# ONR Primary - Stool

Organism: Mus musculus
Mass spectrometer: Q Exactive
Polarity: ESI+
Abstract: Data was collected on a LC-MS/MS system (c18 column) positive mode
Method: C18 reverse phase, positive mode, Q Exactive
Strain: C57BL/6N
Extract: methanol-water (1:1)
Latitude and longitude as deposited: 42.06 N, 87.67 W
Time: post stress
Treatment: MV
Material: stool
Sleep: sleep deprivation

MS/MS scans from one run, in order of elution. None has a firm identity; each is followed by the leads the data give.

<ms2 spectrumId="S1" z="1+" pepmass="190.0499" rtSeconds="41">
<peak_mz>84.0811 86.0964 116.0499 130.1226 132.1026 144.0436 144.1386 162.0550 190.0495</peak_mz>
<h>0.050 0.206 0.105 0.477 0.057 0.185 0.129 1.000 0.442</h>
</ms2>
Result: [M+H]+ of C10H7NO3; best candidate, uncertain: Kynurenic acid, O=C(O)c1cc(=O)c2ccccc2[nH]1. Confidence 0.66.
Structure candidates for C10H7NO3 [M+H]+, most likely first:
Kynurenic acid, O=C(O)c1cc(=O)c2ccccc2[nH]1, p=0.66
8-hydroxy-2-quinolinecarboxylic acid, O=C(O)c1ccc2cccc(O)c2n1, p=0.05
3-Hydroxyquinoline-2-carboxylic acid, O=C(O)c1nc2ccccc2cc1O, p=0.03
something else, p=0.26
Peaks:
190.0495: precursor
162.0550: C9H8NO2+ loss of CO
144.0436: C9H6NO+ loss of CH2O2
116.0499: C8H6N+ loss of C2H2O3

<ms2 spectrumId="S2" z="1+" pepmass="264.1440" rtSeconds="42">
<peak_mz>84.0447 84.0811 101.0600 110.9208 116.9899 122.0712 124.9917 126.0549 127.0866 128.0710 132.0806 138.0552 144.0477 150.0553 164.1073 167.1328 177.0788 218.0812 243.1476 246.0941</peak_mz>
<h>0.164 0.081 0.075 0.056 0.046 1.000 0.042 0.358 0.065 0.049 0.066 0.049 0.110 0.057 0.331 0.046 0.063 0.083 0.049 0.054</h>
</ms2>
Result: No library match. No formula scored well. Small ions: 127.0866 C6H11N2O+, 122.0712 C6H8N3+, 101.0600 C5H9O2+, 84.0811 C5H10N+, 84.0447 C4H6NO+. Commonly read as 84.0447 (glutamate or glutamine fragment), though other structures fit.

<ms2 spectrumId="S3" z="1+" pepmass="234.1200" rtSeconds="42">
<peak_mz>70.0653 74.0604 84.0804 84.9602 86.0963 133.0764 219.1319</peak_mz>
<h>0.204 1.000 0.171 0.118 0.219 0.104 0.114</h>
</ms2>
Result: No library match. No formula scored well. Small ions: 86.0963 C5H12N+, 84.0804 C5H10N+, 74.0604 C3H8NO+, 70.0653 C4H8N+. Commonly read as 86.0963 (leucine or isoleucine immonium), 84.0804 (lysine or pipecolate immonium), 70.0653 (proline immonium), though other structures fit.

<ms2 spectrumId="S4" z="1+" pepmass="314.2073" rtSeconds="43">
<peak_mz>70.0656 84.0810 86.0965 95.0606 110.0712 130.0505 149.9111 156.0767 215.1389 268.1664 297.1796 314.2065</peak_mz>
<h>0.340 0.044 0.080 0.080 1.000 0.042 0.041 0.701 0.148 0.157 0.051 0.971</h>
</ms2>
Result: C15H28N3O4+; most likely C15H27N3O4 as [M+H]+. No structure assigned. A better scan would help confirm this. Confidence 0.73.
Peaks:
314.2065: precursor
297.1796: C15H25N2O4+ loss of NH3
268.1664: C13H22N3O3+ loss of C2H6O
215.1389: C10H19N2O3+ loss of C5H9NO
156.0767: C6H10N3O2+ loss of C9H18O2
130.0505: C5H8NO3+ loss of C10H20N2O
110.0712: C5H8N3+
95.0606: C5H7N2+
86.0965: C5H12N+
84.0810: C5H10N+
70.0656: C4H8N+

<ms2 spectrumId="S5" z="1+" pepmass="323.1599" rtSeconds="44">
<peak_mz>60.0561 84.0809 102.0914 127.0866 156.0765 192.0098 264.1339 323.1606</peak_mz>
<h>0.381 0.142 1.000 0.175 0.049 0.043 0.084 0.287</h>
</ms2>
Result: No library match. No formula scored well. Small ions: 127.0866 C6H11N2O+, 102.0914 C5H12NO+, 84.0809 C5H10N+.

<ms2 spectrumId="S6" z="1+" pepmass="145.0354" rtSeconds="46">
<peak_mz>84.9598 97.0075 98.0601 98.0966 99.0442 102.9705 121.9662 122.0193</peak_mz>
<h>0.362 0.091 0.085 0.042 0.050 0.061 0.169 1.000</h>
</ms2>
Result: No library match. No formula scored well. Small ions: 99.0442 C5H7O2+.

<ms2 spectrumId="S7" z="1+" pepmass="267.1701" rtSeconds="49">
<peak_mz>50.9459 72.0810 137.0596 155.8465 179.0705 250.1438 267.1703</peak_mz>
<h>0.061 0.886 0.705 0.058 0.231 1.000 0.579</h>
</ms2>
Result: [M+H]+ of C14H22N2O3, probably COc1cc(CCC(=O)NCCCCN)ccc1O. Confidence 0.77.
Structure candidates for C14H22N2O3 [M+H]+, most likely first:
COc1cc(CCC(=O)NCCCCN)ccc1O, p=0.77
something else, p=0.23
Peaks:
267.1703: precursor
250.1438: C14H20NO3+ loss of NH3
179.0705: C10H11O3+ from *C(=O)CCc1ccc(O)c(OC)c1
137.0596: C8H9O2+ from *Cc1ccc(O)c(OC)c1
72.0810: C4H10N+ from *CCCCN

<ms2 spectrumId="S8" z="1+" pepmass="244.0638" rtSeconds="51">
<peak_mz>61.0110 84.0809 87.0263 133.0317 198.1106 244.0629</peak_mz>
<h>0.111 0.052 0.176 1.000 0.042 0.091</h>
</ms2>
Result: Ion formula probably C10H14NO4S+. A better scan would help confirm this. Confidence 0.84.
Peaks:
244.0629: precursor
133.0317: C5H9O2S+ loss of C5H5NO2
87.0263: C4H7S+ loss of C6H7NO4
84.0809: C5H10N+ loss of C5H4O4S
61.0110: C2H5S+ loss of C8H9NO4

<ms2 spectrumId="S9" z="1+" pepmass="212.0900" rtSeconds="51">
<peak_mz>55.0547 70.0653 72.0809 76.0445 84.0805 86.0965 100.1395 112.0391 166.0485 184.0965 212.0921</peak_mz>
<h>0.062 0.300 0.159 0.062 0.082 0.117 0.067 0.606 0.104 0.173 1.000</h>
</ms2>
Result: C10H14NO4+; most likely C10H13NO4 as [M+H]+. No structure assigned. Confidence 0.86.
Peaks:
212.0921: precursor
184.0965: C9H14NO3+ loss of CO
112.0391: C5H6NO2+ loss of C5H8O2
84.0805: C5H10N+ loss of C5H4O4
72.0809: C4H10N+ loss of C6H4O4
70.0653: C4H8N+ loss of C6H6O4
55.0547: C4H7+ loss of C6H7NO4

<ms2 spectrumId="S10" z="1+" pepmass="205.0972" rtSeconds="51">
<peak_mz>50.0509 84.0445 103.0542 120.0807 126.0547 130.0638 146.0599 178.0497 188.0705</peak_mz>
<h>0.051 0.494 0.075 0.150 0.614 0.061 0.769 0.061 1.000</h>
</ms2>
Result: [M+H]+ of C11H12N2O2; a weak lead is 2-(1H-indol-3-ylmethylamino)acetic acid, O=C(O)CNCc1c[nH]c2ccccc12 or something close to it. Confidence 0.51.
Structure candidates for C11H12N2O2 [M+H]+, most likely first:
2-(1H-indol-3-ylmethylamino)acetic acid, O=C(O)CNCc1c[nH]c2ccccc12, p=0.27
Tryptophan, NC(Cc1c[nH]c2ccccc12)C(=O)O, p=0.20
2-hydroxy-N-(1H-indol-3-ylmethyl)acetamide, O=C(CO)NCc1c[nH]c2ccccc12, p=0.07
something else, p=0.46
Peaks:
188.0705: C11H10NO2+ loss of NH3
146.0599: C9H8NO+ loss of C2H5NO
126.0547: C6H8NO2+ loss of C5H5N
120.0807: C8H10N+ loss of C3H3NO2
103.0542: C8H7+ loss of C3H6N2O2
84.0445: C4H6NO+ loss of C7H7NO

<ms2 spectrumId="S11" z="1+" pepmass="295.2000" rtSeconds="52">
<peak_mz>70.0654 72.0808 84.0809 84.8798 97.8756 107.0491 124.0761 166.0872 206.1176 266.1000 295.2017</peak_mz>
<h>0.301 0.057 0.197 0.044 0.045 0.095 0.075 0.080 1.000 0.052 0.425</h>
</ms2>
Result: C16H27N2O3+; most likely C16H26N2O3 as [M+H]+. No structure assigned. Confidence 0.71.
Peaks:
295.2017: precursor
206.1176: C12H16NO2+ loss of C4H11NO
124.0761: C7H10NO+ loss of C9H17NO2
107.0491: C7H7O+ loss of C9H20N2O2
84.0809: C5H10N+
72.0808: C4H10N+
70.0654: C4H8N+

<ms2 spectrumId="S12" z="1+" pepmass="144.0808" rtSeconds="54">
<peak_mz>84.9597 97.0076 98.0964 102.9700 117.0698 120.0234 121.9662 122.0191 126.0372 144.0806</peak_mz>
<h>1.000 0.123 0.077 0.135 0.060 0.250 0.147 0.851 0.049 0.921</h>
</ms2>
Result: Ion formula probably C10H10N+. This spectrum alone may not be enough to confirm it. Much of the strong signal is not assigned to this ion.

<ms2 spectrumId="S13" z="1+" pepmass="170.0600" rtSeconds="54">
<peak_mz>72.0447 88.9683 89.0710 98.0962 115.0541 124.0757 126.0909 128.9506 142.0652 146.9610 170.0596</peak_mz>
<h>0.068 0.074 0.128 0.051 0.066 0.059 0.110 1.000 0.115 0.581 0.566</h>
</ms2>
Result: Composition C11H8NO+; not identified further. Much of the strong signal is not assigned to this ion.

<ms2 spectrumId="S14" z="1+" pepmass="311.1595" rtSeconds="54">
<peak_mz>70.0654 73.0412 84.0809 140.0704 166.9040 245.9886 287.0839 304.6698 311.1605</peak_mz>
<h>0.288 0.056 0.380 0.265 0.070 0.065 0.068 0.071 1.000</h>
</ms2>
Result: Ion formula probably C15H23N2O5+. Confidence 0.50.
Peaks:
311.1605: precursor
140.0704: C7H10NO2+ loss of C8H13NO3
84.0809: C5H10N+
70.0654: C4H8N+

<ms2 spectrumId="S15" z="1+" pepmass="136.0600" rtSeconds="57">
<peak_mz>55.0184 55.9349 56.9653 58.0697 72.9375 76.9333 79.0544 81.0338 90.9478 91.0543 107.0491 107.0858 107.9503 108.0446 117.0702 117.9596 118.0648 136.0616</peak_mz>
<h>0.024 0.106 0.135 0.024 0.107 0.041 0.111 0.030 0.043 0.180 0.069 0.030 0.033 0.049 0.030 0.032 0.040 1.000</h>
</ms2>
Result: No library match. No formula scored well.

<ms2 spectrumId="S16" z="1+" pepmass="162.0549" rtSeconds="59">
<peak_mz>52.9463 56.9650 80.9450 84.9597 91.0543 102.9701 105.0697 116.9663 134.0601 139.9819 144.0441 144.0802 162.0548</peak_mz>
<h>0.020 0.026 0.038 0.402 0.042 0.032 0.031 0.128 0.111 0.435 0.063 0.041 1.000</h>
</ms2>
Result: Ion formula probably C9H8NO2+.

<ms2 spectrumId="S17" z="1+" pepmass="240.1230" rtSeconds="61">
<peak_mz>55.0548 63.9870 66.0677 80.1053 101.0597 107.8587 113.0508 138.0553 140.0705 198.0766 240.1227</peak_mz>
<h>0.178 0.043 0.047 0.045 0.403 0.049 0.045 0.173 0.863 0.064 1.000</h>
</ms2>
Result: Ion formula probably C12H18NO4+. A better scan would help confirm this. Confidence 0.78.
Peaks:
240.1227: precursor
198.0766: C9H12NO4+ loss of C3H6
140.0705: C7H10NO2+ loss of C5H8O2
138.0553: C7H8NO2+ loss of C5H10O2
101.0597: C5H9O2+ loss of C7H9NO2
55.0548: C4H7+ loss of C8H11NO4

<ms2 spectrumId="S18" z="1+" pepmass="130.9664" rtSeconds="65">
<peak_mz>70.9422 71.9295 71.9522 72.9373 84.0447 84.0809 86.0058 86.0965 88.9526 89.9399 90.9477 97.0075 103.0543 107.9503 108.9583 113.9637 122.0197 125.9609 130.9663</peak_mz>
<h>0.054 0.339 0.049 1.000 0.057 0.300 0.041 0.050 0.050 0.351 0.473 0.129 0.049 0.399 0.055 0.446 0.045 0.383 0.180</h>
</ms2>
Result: Reads as inorganic or metal-containing ion. Confidence 0.80.

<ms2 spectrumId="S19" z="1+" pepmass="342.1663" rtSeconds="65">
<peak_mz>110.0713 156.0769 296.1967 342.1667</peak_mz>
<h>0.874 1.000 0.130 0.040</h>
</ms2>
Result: Ion formula probably C15H24N3O6+. A better scan would help confirm this. Confidence 0.70.
Peaks:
342.1667: precursor
156.0769: C6H10N3O2+ loss of C9H14O4
110.0713: C5H8N3+

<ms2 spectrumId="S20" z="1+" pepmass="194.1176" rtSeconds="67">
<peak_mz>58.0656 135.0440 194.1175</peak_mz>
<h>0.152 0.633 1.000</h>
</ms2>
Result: C11H16NO2+; most likely C11H16NO2 as [M]+. No structure assigned. Confidence 0.88.
Structure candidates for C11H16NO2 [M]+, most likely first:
(4-carboxyphenyl)methyl-trimethylazanium, C[N+](C)(C)Cc1ccc(C(=O)O)cc1, p=0.50
(3-carboxyphenyl)methyl-trimethylazanium, C[N+](C)(C)Cc1cccc(C(=O)O)c1, p=0.06
something else, p=0.44
Peaks:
194.1175: precursor
135.0440: C8H7O2+ loss of C3H9N
58.0656: C3H8N+ loss of C8H8O2

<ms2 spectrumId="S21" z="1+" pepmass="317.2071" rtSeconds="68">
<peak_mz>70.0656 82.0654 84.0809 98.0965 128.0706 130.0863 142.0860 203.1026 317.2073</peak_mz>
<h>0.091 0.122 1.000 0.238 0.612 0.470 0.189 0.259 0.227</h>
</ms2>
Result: C15H29N2O5+; most likely C15H28N2O5 as [M+H]+. No structure assigned. Confidence 0.88.
Peaks:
317.2073: precursor
203.1026: C8H15N2O4+ loss of C7H14O
142.0860: C7H12NO2+ loss of C8H17NO3
130.0863: C6H12NO2+ loss of C9H17NO3
128.0706: C6H10NO2+ loss of C9H19NO3
98.0965: C6H12N+
84.0809: C5H10N+
82.0654: C5H8N+
70.0656: C4H8N+

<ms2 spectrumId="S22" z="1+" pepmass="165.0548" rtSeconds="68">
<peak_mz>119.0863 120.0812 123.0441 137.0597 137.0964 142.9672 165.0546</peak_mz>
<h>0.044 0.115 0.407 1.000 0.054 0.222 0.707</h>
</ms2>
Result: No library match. Formula candidates: C9H9O3+ (score 0.91, explains 55%). If C9H9O3+: fragment formulas: 137.0597 C8H9O2+, 123.0441 C7H7O2+. Mass differences fit CO to 137.0597, C2H2O to 123.0441.
